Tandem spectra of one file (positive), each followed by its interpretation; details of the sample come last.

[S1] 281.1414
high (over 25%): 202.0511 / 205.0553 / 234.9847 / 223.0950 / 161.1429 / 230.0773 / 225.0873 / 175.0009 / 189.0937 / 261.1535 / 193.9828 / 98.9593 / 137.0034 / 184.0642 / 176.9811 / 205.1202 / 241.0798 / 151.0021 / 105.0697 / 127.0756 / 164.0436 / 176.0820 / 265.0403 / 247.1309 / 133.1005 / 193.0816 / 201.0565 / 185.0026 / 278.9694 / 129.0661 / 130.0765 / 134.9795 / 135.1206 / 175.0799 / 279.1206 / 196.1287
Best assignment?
Tentative composition C15H21O5+. This scan alone may not settle the call. Elutes at 3.1 min.

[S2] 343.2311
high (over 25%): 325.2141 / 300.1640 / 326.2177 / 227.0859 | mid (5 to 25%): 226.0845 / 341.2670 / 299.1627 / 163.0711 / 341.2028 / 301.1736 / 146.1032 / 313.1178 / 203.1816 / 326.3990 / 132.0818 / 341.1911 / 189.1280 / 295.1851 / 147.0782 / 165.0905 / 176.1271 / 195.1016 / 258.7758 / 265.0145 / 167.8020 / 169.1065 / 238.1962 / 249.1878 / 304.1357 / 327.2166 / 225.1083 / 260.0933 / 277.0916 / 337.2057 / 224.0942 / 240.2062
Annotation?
Tentative composition C22H31O3+. This scan alone may not settle the call. Elutes at 5.8 min.

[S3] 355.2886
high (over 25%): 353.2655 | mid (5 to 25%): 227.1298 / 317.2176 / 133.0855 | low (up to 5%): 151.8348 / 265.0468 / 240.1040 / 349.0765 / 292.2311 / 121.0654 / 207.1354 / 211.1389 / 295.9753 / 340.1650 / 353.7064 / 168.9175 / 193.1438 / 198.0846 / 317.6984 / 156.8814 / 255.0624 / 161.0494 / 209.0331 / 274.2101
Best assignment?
Tentative composition C21H39O4+. This scan alone may not settle the call. Elutes at 6.5 min.

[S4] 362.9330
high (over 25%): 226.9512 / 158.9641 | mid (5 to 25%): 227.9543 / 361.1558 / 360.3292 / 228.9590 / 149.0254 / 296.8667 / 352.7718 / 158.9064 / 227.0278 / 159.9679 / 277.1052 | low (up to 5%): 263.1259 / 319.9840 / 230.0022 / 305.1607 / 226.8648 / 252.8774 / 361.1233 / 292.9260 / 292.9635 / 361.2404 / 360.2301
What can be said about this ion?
Reads as inorganic or metal-containing ion. Estimated probability 0.80. Elutes at 10.7 min.

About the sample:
Organism: Cyanobacteria
Instrument: maXis
Preparation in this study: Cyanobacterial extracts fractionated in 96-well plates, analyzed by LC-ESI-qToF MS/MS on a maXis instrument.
Sample metadata: method: LC-ESI-qToF MS/MS, maXis
Dataset: Cyanobacteria
